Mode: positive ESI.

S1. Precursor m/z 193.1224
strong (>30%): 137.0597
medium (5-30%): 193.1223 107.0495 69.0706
Ion C12H17O2+, likely [M+H]+ of C12H16O2; structure open. Collision energy 27.5.
Fragment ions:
  69.0706 C5H9+ (C7H8O2 lost)
  107.0495 C7H7O+ (C5H10O lost)
  137.0597 C8H9O2+ (C4H8 lost)
  193.1223 C12H17O2+ precursor

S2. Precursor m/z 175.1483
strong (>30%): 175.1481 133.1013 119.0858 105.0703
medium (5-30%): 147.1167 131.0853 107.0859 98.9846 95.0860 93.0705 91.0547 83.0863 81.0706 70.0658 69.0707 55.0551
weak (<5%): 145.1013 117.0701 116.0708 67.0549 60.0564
Mass differences fit C2H4 to 147.1167, C3H6 to 133.1013, C4H8 to 119.0858. Fragments with one fitting formula: 147.1167 C11H15+, 133.1013 C10H13+, 131.0853 C10H11+, 119.0858 C9H11+, 107.0859 C8H11+, 105.0703 C8H9+, 95.0860 C7H11+, 93.0705 C7H9+, 91.0547 C7H7+. Possible markers: 91.0547 (benzyl or tropylium). Collision energy 27.5.

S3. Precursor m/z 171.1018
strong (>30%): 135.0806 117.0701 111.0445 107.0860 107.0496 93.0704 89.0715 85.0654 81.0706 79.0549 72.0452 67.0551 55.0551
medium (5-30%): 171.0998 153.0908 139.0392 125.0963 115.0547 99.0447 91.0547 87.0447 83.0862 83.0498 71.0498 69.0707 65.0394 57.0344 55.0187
Composition C9H15O3+; not identified further. Collision energy 27.5.
Fragment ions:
  55.0187 C3H3O+ (C6H12O2 lost)
  55.0551 C4H7+ (C5H8O3 lost)
  57.0344 C3H5O+ (C6H10O2 lost)
  65.0394 C5H5+ (C4H10O3 lost)
  67.0551 C5H7+ (C4H8O3 lost)
  69.0707 C5H9+ (C4H6O3 lost)
  71.0498 C4H7O+ (C5H8O2 lost)
  79.0549 C6H7+ (C3H8O3 lost)
  81.0706 C6H9+ (C3H6O3 lost)
  83.0498 C5H7O+ (C4H8O2 lost)
  83.0862 C6H11+ (C3H4O3 lost)
  85.0654 C5H9O+ (C4H6O2 lost)
  87.0447 C4H7O2+ (C5H8O lost)
  91.0547 C7H7+ (C2H8O3 lost)
  93.0704 C7H9+ (C2H6O3 lost)
  99.0447 C5H7O2+ (C4H8O lost)
  107.0496 C7H7O+ (C2H8O2 lost)
  107.0860 C8H11+ (CH2O2 + H2O lost)
  111.0445 C6H7O2+ (C3H8O lost)
  117.0701 C9H9+ (3 H2O lost)
  125.0963 C8H13O+ (CH2O2 lost)
  135.0806 C9H11O+ (2 H2O lost)
  153.0908 C9H13O2+ (H2O lost)
  171.0998 C9H15O3+ precursor

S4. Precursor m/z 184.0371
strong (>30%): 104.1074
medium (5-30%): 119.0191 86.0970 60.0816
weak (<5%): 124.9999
No confident match or formula. Collision energy 27.5.

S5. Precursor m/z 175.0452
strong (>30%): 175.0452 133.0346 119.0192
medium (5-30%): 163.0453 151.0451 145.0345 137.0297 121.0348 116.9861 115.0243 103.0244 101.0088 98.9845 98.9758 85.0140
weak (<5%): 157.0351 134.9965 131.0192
Mass differences fit CH2O to 145.0345, C2H2O to 133.0346, C2H4O2 to 115.0243. Collision energy 27.5.

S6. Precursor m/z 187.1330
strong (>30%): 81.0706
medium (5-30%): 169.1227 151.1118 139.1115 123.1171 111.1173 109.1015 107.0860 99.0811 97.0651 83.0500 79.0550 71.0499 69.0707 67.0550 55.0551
Ion C10H19O3+, likely [M+H]+ of C10H18O3; structure open. Collision energy 27.5.
Fragment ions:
  55.0551 C4H7+ (C6H12O3 lost)
  67.0550 C5H7+ (C5H12O3 lost)
  69.0707 C5H9+ (C5H10O3 lost)
  71.0499 C4H7O+ (C6H12O2 lost)
  79.0550 C6H7+ (C4H12O3 lost)
  81.0706 C6H9+ (C4H10O3 lost)
  83.0500 C5H7O+ (C5H12O2 lost)
  97.0651 C6H9O+ (C4H10O2 lost)
  99.0811 C6H11O+ (C4H8O2 lost)
  107.0860 C8H11+ (C2H8O3 lost)
  109.1015 C8H13+ (C2H6O3 lost)
  111.1173 C8H15+ (C2H4O3 lost)
  123.1171 C9H15+ (CH2O2 + H2O lost)
  139.1115 C9H15O+ (CH4O2 lost)
  151.1118 C10H15O+ (2 H2O lost)
  169.1227 C10H17O2+ (H2O lost)

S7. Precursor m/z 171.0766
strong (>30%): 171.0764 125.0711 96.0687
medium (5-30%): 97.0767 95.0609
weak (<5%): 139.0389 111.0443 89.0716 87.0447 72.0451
[M+H]+ of C7H10N2O3; best candidate, uncertain: 1-methyl-5-imidazolelactic acid, Cn1cncc1CC(O)C(=O)O. Class: Azoles. Collision energy 27.5.
Fragment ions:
  72.0451 C3H6NO+ (C4H5NO2 lost)
  87.0447 C4H7O2+ (C3H4N2O lost)
  89.0716 C3H9N2O+ (C4H2O2 lost)
  95.0609 C5H7N2+ (C2H4O3 lost)
  97.0767 C5H9N2+ (C2H2O3 lost)
  111.0443 C6H7O2+ (CH4N2O lost)
  125.0711 C6H9N2O+ (CH2O2 lost)
  171.0764 C7H11N2O3+ precursor
Structure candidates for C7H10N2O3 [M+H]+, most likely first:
  1-methyl-5-imidazolelactic acid, Cn1cncc1CC(O)C(=O)O (0.62)
  2-hydroxy-3-(1-methylimidazol-4-yl)propanoic acid, Cn1cnc(CC(O)C(=O)O)c1 (0.07)
  other (0.31)

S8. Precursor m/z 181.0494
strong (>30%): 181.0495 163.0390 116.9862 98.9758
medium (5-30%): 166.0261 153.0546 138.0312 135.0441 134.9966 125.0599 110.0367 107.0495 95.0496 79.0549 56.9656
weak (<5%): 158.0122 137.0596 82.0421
Composition C9H9O4+; not identified further. Collision energy 27.5.

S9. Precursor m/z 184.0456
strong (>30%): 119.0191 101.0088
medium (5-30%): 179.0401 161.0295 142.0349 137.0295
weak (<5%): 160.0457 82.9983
Probably not a sample metabolite as such: magnesium adduct ion, MgC6H10NO4+. Collision energy 27.5.

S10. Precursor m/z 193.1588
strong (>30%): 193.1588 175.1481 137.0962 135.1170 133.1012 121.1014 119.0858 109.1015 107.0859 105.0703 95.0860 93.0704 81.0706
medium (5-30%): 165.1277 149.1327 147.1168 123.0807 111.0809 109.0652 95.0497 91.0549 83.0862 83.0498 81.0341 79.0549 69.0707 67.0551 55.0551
Ion C13H21O+, likely [M+H]+ of C13H20O; structure open. Collision energy 27.5.
Fragment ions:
  55.0551 C4H7+ (C9H14O lost)
  67.0551 C5H7+ (C8H14O lost)
  69.0707 C5H9+ (C8H12O lost)
  79.0549 C6H7+ (C7H14O lost)
  81.0341 C5H5O+ (C8H16 lost)
  81.0706 C6H9+ (C7H12O lost)
  83.0498 C5H7O+ (C8H14 lost)
  83.0862 C6H11+ (C7H10O lost)
  91.0549 C7H7+ (C6H14O lost)
  93.0704 C7H9+ (C6H12O lost)
  95.0497 C6H7O+ (C7H14 lost)
  95.0860 C7H11+ (C6H10O lost)
  105.0703 C8H9+ (C5H12O lost)
  107.0859 C8H11+ (C5H10O lost)
  109.0652 C7H9O+ (C6H12 lost)
  109.1015 C8H13+ (C5H8O lost)
  111.0809 C7H11O+ (C6H10 lost)
  119.0858 C9H11+ (C4H10O lost)
  121.1014 C9H13+ (C4H8O lost)
  123.0807 C8H11O+ (C5H10 lost)
  133.1012 C10H13+ (C3H8O lost)
  135.1170 C10H15+ (C3H6O lost)
  137.0962 C9H13O+ (C4H8 lost)
  147.1168 C11H15+ (C2H6O lost)
  149.1327 C11H17+ (C2H4O lost)
  165.1277 C11H17O+ (C2H4 lost)
  175.1481 C13H19+ (H2O lost)
  193.1588 C13H21O+ precursor
Structure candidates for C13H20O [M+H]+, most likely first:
  Ionone, CC(=O)C=CC1C(C)=CCCC1(C)C (0.09)
  1-(3-methyl-6-prop-1-en-2-ylcyclohex-2-en-1-yl)propan-2-one, C=C(C)C1CCC(C)=CC1CC(C)=O (0.05)
  pseudoionone, CC(=O)C=CC=C(C)CCC=C(C)C (0.04)
  other (0.82)

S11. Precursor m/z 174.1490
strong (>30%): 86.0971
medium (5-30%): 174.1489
[M+H]+ of C9H19NO2; best candidate, uncertain: ethyl 3-(butylamino)propanoate, CCCCNCCC(=O)OCC. Class: Carboxylic acids and derivatives. Collision energy 27.5.
Fragment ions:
  86.0971 C5H12N+ (C4H8O2 lost)
  174.1489 C9H20NO2+ precursor
Structure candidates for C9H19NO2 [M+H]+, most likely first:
  ethyl 3-(butylamino)propanoate, CCCCNCCC(=O)OCC (0.64)
  other (0.36)

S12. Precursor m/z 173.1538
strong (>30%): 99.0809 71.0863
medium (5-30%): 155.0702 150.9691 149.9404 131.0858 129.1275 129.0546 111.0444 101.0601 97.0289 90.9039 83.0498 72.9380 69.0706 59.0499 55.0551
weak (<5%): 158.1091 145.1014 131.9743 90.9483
Ion C10H21O2+, likely [M+H]+ of C10H20O2; structure open. Collision energy 27.5.
Fragment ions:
  55.0551 C4H7+ (C6H14O2 lost)
  59.0499 C3H7O+ (C7H14O lost)
  69.0706 C5H9+ (C5H12O2 lost)
  71.0863 C5H11+ (C5H10O2 lost)
  83.0498 C5H7O+ (C5H14O lost)
  99.0809 C6H11O+ (C4H10O lost)
  101.0601 C5H9O2+ (C5H12 lost)
  129.1275 C8H17O+ (C2H4O lost)

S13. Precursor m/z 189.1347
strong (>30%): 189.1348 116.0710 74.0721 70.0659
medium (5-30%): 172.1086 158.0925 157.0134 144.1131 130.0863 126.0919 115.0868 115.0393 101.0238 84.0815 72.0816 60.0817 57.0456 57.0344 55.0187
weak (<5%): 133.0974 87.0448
Likely Targinine, CNC(=N)NCCCC(N)C(=O)O (C7H16N4O2, [M+H]+). Class: Carboxylic acids and derivatives. Collision energy 27.5.
Fragment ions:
  55.0187 C3H3O+ (C4H14N4O lost)
  57.0344 C3H5O+ (C4H12N4O lost)
  57.0456 C2H5N2+ (C5H12N2O2 lost)
  60.0817 C3H10N+ (C4H7N3O2 lost)
  70.0659 C4H8N+ (C3H9N3O2 lost)
  72.0816 C4H10N+ (C3H7N3O2 lost)
  84.0815 C5H10N+ (C2H7N3O2 lost)
  87.0448 C4H7O2+ (C3H10N4 lost)
  115.0868 C5H11N2O+ (C2H6N2O lost)
  116.0710 C5H10NO2+ (C2H7N3 lost)
  130.0863 C6H12NO2+ (CH5N3 lost)
  133.0974 C5H13N2O2+ (C2H4N2 lost)
  144.1131 C6H14N3O+ (CH3NO lost)
  158.0925 C6H12N3O2+ (CH5N lost)
  172.1086 C7H14N3O2+ (NH3 lost)
  189.1348 C7H17N4O2+ precursor
Structure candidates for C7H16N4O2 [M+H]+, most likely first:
  Targinine, CNC(=N)NCCCC(N)C(=O)O (0.77)
  other (0.23)

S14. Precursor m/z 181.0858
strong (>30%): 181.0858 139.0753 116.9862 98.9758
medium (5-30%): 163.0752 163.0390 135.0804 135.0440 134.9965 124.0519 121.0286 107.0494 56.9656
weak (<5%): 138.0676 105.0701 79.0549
Ion C10H13O3+, likely [M+H]+ of C10H12O3; structure open. Collision energy 27.5.

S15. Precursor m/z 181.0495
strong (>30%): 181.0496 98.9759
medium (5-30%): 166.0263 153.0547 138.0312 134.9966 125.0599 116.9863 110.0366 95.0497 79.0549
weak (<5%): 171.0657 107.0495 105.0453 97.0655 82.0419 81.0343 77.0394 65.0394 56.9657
Composition C9H9O4+; not identified further. Collision energy 27.5.
Fragment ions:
  65.0394 C5H5+ (C4H4O4 lost)
  77.0394 C6H5+ (C3H4O4 lost)
  79.0549 C6H7+ (C3H2O4 lost)
  81.0343 C5H5O+ (C4H4O3 lost)
  95.0497 C6H7O+ (C3H2O3 lost)
  97.0655 C6H9O+ (C3O3 lost)
  107.0495 C7H7O+ (C2H2O3 lost)
  110.0366 C6H6O2+•
  125.0599 C7H9O2+ (C2O2 lost)
  138.0312 C7H6O3+•
  153.0547 C8H9O3+ (CO lost)
  166.0263 C8H6O4+•
  181.0496 C9H9O4+ precursor

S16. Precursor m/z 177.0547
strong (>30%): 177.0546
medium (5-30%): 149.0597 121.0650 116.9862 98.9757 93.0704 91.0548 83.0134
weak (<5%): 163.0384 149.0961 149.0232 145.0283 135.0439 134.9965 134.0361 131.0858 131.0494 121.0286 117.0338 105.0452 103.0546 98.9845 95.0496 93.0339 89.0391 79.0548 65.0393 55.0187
Ion C10H9O3+, likely [M+H]+ of C10H8O3; structure open. Collision energy 27.5.
Fragment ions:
  55.0187 C3H3O+ (C7H6O2 lost)
  65.0393 C5H5+ (C5H4O3 lost)
  79.0548 C6H7+ (C4H2O3 lost)
  83.0134 C4H3O2+ (C6H6O lost)
  89.0391 C7H5+ (C3H4O3 lost)
  91.0548 C7H7+ (C3H2O3 lost)
  93.0339 C6H5O+ (C4H4O2 lost)
  93.0704 C7H9+ (C3O3 lost)
  95.0496 C6H7O+ (C4H2O2 lost)
  103.0546 C8H7+ (C2H2O3 lost)
  117.0338 C8H5O+ (C2H4O2 lost)
  121.0286 C7H5O2+ (C3H4O lost)
  121.0650 C8H9O+ (C2O2 lost)
  131.0494 C9H7O+ (CH2O2 lost)
  135.0439 C8H7O2+ (C2H2O lost)
  145.0283 C9H5O2+ (CH4O lost)
  149.0232 C8H5O3+ (C2H4 lost)
  149.0597 C9H9O2+ (CO lost)
  163.0384 C9H7O3+ (CH2 lost)
  177.0546 C10H9O3+ precursor

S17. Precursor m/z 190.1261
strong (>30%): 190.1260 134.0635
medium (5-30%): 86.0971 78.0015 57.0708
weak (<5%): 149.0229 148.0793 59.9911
Ion C9H20NOS+, likely [M+H]+ of C9H19NOS; structure open. Collision energy 27.5.
Fragment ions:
  57.0708 C4H9+ (C5H11NOS lost)
  59.9911 CH2NS+ (C8H18O lost)
  78.0015 CH4NOS+ (C8H16 lost)
  86.0971 C5H12N+ (C4H8OS lost)
  134.0635 C5H12NOS+ (C4H8 lost)
  148.0793 C6H14NOS+ (C3H6 lost)
  190.1260 C9H20NOS+ precursor

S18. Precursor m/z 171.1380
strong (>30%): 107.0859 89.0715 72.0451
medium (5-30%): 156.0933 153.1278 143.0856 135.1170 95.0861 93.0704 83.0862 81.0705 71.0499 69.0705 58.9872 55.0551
Ion C10H19O2+, likely [M+H]+ of C10H18O2; structure open. Collision energy 27.5.

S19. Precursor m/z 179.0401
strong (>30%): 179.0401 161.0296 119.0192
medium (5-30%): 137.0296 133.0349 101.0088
Mass differences fit H2O to 161.0296, C2H2O to 137.0296, C2H4O2 to 119.0192. Collision energy 27.5.

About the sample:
Organism listed for the study: Ardisia japonica
Acquired on: Q Exactive
Dataset: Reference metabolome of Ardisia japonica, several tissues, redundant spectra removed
